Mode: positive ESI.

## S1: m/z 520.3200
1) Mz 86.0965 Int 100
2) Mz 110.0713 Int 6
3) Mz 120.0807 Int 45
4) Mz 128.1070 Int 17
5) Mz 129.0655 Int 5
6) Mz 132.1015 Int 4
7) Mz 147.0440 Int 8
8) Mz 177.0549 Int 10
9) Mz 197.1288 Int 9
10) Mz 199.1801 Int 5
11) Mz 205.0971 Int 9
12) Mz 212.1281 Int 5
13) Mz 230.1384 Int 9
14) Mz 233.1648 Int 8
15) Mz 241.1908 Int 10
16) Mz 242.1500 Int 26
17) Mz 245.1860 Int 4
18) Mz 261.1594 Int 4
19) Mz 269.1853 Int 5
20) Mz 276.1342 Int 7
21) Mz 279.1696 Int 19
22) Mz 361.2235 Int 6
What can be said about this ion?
Small ions: 120.0807 C8H10N+, 86.0965 C5H12N+. Commonly read as 120.0807 (phenylalanine immonium), 86.0965 (leucine or isoleucine immonium), though other structures fit. Candidate ion formulas, none certain: C28H46N3O4S+ (score 0.10, explains 100%). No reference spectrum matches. tR 184 s.

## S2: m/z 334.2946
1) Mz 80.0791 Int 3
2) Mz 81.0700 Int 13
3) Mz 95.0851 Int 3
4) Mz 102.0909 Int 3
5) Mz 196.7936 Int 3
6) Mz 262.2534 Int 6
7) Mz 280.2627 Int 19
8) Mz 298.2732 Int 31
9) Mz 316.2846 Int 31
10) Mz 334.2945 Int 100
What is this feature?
Best ion formula, uncertain: C18H40NO4+. This scan alone may not settle the call. Estimated probability 0.88. tR 219 s.
Peaks: 334.2945: precursor; 316.2846: C18H38NO3+; 298.2732: C18H36NO2+; 280.2627: C18H34NO+; 262.2534: C18H32N+; 102.0909: C5H12NO+; 95.0851: C7H11+; 81.0700: C6H9+

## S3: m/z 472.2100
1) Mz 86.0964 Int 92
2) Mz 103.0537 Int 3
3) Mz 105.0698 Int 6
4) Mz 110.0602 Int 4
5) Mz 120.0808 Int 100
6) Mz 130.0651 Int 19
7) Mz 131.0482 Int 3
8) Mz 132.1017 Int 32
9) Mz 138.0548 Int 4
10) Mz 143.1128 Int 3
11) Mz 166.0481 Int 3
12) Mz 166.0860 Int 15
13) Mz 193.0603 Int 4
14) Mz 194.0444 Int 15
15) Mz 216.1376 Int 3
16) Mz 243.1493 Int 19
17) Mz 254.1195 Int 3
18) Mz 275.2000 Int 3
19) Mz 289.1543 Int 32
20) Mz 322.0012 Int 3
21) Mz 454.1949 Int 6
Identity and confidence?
Small ions: 130.0651 C9H8N+, 120.0808 C8H10N+, 105.0698 C8H9+, 86.0964 C5H12N+. Commonly read as 130.0651 (indole methylene), 120.0808 (phenylalanine immonium), 86.0964 (leucine or isoleucine immonium), though other structures fit. No formula scored well. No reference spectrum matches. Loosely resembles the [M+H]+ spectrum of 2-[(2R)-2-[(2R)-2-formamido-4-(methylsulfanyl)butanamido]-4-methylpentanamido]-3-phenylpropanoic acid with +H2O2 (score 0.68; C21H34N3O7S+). tR 254 s.

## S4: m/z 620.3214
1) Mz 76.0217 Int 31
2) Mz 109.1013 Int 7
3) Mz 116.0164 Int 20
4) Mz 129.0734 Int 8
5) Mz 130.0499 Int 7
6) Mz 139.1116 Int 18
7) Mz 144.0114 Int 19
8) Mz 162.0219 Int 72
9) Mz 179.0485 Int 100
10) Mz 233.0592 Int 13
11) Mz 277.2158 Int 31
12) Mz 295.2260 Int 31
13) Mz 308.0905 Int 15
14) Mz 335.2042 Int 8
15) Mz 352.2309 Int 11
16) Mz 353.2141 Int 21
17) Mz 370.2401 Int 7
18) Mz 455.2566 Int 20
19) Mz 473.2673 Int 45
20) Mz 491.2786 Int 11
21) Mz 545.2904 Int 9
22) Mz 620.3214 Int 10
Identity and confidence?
Ion C28H50N3O10S+, likely [M+H]+ of C28H49N3O10S; structure open. Class: Carboxylic acids and derivatives. Estimated probability 0.84. tR 226 s.
Ranked candidates for C28H49N3O10S [M+H]+: CCCCCC(O)C(CC(=O)CCCCCCCCC(=O)O)SCC(NC(=O)CCC(N)C(=O)O)C(=O)NCC(=O)O (in silico), p=11%; CCCCCCC(=O)CC(SCC(NC(=O)CCC(N)C(=O)O)C(=O)NCC(=O)O)C(O)CCCCCCCC(=O)O (in silico), p=3%; other, p=86%
Peaks: 620.3214: precursor; 545.2904: C26H45N2O8S+; 491.2786: C23H43N2O7S+; 370.2401: C20H36NO3S+; 353.2141: C20H33O3S+; 295.2260: C18H31O3+; 277.2158: C18H29O2+; 162.0219: C5H8NO3S+; 144.0114: C5H6NO2S+; 139.1116: C9H15O+; 130.0499: C5H8NO3+; 129.0734: C7H13S+; 116.0164: C4H6NOS+; 109.1013: C8H13+; 76.0217: C2H6NS+

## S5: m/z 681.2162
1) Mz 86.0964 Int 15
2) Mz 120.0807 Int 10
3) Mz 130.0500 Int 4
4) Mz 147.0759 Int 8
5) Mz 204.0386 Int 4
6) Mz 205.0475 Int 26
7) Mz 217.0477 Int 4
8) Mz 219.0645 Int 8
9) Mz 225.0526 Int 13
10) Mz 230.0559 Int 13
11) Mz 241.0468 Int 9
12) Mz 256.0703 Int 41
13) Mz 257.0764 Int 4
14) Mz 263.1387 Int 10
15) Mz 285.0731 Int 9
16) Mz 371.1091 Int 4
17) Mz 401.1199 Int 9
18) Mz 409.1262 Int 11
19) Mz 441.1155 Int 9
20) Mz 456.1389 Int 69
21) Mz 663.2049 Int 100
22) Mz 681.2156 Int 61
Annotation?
Mass differences fit H2O to 663.2049. Small ions: 147.0759 C5H11N2O3+, 120.0807 C8H10N+, 86.0964 C5H12N+. Candidate ion formulas, none certain: C36H33N4O10+ (score 0.17, explains 100%). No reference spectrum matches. tR 200 s.

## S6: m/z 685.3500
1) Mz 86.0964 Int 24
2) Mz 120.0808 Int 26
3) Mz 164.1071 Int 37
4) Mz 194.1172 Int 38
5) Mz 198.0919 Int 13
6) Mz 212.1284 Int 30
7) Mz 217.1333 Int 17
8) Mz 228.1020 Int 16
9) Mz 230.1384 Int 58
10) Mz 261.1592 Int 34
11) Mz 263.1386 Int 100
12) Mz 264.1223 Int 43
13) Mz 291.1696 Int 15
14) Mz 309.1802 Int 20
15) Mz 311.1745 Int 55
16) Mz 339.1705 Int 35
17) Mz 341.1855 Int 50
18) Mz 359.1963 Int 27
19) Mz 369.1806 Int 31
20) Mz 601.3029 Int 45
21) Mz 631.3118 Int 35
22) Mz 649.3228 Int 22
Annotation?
Best ion formula, uncertain: C32H50N6NaO9+. This ion alone may not settle the call. Estimated probability 0.63. tR 190 s.
Peaks: 263.1386: C14H19N2O3+; 261.1592: C15H21N2O2+; 228.1020: C14H14NO2+; 217.1333: C13H17N2O+; 212.1284: C11H18NO3+; 198.0919: C13H12NO+; 194.1172: C11H16NO2+; 164.1071: C10H14NO+; 120.0808: C8H10N+; 86.0964: C5H12N+

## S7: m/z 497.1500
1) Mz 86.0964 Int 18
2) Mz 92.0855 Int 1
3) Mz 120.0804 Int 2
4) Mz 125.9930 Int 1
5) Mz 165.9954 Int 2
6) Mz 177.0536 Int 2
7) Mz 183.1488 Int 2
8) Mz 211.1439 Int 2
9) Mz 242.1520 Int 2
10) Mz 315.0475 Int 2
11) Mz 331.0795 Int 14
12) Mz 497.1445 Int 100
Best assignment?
Small ions: 120.0804 C8H10N+, 86.0964 C5H12N+. Commonly read as 86.0964 (leucine or isoleucine immonium), though other structures fit. No formula scored well. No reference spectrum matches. tR 221 s.

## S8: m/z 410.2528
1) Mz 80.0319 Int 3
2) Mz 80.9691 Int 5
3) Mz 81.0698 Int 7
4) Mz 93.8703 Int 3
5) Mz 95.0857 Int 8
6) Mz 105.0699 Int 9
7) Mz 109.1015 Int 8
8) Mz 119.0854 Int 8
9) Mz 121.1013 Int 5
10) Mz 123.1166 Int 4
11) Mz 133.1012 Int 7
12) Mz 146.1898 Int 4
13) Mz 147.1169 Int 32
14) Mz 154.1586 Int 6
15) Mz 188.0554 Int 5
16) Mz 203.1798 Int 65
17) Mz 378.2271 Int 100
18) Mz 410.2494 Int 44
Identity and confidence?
Best ion formula, uncertain: C22H36NO6+. This ion alone may not settle the call. Estimated probability 0.54. tR 226 s.
Peaks: 410.2494: precursor; 378.2271: C21H32NO5+; 203.1798: C15H23+; 188.0554: C7H10NO5+; 154.1586: C10H20N+; 147.1169: C11H15+; 133.1012: C10H13+; 123.1166: C9H15+; 121.1013: C9H13+; 119.0854: C9H11+; 109.1015: C8H13+; 105.0699: C8H9+; 95.0857: C7H11+; 81.0698: C6H9+

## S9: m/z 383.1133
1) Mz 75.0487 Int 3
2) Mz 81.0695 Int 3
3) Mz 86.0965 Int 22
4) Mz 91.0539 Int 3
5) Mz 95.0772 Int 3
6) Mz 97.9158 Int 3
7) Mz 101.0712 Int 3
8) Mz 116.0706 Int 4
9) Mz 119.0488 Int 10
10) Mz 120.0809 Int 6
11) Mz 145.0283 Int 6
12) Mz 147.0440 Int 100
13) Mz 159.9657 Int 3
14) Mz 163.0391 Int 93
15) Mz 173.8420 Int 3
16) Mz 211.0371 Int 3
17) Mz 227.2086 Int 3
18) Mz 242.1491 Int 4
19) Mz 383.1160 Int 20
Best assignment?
Small ions: 120.0809 C8H10N+, 86.0965 C5H12N+. Commonly read as 86.0965 (leucine or isoleucine immonium), though other structures fit. Candidate ion formulas, none certain: C22H15N4O3+ (score 0.22, explains 77%). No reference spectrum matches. tR 211 s.

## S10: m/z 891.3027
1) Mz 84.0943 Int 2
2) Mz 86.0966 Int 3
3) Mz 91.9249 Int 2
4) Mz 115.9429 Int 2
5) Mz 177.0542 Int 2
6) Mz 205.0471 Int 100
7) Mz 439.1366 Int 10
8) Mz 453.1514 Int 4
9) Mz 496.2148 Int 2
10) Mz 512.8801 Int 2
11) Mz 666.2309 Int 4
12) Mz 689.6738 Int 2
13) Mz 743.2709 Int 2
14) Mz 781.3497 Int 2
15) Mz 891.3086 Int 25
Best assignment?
Ion C44H52NaO18+, likely [M+Na]+ of C44H52O18; structure open. Estimated probability 0.79. tR 224 s.
Ranked candidates for C44H52O18 [M+Na]+: COc1cc(C(=O)C(CO)Oc2c(OC)cc(C3OCC4C(c5cc(OC)c(OC(CO)C(O)c6cc(OC)c(O)c(OC)c6)c(OC)c5)OCC34)cc2OC)cc(OC)c1O (in silico), p=14%; COc1cc(C(=O)C(CO)Oc2c(OC)cc(C(O)C(CO)Oc3c(OC)cc(C4OCC5C(c6cc(OC)c(O)c(OC)c6)OCC45)cc3OC)cc2OC)cc(OC)c1O (in silico), p=4%; other, p=82%
Peaks: 891.3086: precursor; 205.0471: C9H10NaO4+

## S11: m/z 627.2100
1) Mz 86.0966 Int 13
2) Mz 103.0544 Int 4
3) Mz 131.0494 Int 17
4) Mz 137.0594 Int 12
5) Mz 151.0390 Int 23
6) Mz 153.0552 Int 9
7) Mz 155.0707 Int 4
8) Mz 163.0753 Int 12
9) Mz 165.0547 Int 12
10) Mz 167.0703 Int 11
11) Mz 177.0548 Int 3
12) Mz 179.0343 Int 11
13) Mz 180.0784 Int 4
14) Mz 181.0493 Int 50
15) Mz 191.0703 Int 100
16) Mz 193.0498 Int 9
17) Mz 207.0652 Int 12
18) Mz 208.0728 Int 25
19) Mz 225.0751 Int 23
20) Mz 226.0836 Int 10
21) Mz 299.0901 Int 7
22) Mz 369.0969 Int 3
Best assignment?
Small ions: 153.0552 C8H9O3+, 86.0966 C5H12N+. No formula scored well. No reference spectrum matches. tR 222 s.

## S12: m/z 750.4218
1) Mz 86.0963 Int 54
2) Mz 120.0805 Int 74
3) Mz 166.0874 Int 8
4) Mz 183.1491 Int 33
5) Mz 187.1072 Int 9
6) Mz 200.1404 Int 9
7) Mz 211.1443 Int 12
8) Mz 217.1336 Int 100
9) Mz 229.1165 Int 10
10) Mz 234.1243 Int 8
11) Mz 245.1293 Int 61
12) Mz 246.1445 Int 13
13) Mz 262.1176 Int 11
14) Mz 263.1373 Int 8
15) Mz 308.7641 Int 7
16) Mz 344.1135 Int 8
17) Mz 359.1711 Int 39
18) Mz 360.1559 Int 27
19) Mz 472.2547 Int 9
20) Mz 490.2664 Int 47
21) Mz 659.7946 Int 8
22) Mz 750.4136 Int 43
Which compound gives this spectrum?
Small ions: 166.0874 C9H12NO2+, 120.0805 C8H10N+, 86.0963 C5H12N+. Commonly read as 120.0805 (phenylalanine immonium), 86.0963 (leucine or isoleucine immonium), though other structures fit. No formula scored well. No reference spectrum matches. tR 212 s.

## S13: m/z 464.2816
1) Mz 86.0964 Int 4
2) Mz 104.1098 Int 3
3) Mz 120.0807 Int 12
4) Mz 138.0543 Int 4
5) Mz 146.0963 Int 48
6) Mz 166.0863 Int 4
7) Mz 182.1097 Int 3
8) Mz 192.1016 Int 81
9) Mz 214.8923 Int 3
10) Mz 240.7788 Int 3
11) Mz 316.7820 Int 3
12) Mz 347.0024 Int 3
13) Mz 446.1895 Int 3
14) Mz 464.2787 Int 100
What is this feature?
Best ion formula, uncertain: C29H38NO4+. Estimated probability 0.57. tR 247 s.
Ranked candidates for C29H37NO4 [M+H]+: CC12CCC3c4ccc(OCCNC(Cc5ccccc5)C(=O)O)cc4CCC3C1CCC2O (in silico), p=14%; other, p=86%
Peaks: 464.2787: precursor; 192.1016: C11H14NO2+; 166.0863: C9H12NO2+; 146.0963: C10H12N+; 138.0543: C7H8NO2+; 120.0807: C8H10N+; 86.0964: C5H12N+

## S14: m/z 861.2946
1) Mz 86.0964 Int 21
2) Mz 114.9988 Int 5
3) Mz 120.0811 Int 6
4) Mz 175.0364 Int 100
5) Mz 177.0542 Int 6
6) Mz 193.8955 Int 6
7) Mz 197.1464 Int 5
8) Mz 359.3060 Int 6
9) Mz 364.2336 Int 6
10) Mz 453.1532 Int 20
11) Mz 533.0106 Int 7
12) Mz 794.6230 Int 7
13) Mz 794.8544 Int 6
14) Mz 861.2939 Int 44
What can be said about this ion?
Small ions: 120.0811 C8H10N+, 86.0964 C5H12N+. Commonly read as 86.0964 (leucine or isoleucine immonium), though other structures fit. No formula scored well. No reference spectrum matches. tR 227 s.

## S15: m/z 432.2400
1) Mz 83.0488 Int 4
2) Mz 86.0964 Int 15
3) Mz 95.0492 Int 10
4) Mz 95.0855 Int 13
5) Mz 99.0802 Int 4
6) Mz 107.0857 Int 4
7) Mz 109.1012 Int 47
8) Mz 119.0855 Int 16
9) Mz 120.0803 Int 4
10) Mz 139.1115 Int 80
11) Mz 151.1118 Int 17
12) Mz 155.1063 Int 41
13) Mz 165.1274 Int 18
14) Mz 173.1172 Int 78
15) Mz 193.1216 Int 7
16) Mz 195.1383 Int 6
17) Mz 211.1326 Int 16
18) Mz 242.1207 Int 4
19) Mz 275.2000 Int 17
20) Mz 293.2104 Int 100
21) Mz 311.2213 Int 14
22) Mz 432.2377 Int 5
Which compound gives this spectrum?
Small ions: 119.0855 C9H11+, 109.1012 C8H13+, 95.0855 C7H11+, 86.0964 C5H12N+. Candidate ion formulas, none certain: C21H38NO6S+ (score 0.44, explains 100%). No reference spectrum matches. tR 227 s.

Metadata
Species: Zea mays, Bacillus subtilis
Acquired on: Q-Exactive
Preparation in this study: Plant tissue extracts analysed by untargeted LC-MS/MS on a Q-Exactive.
Time: time point T3
Material: seed
Dataset: Corn Time Laps II
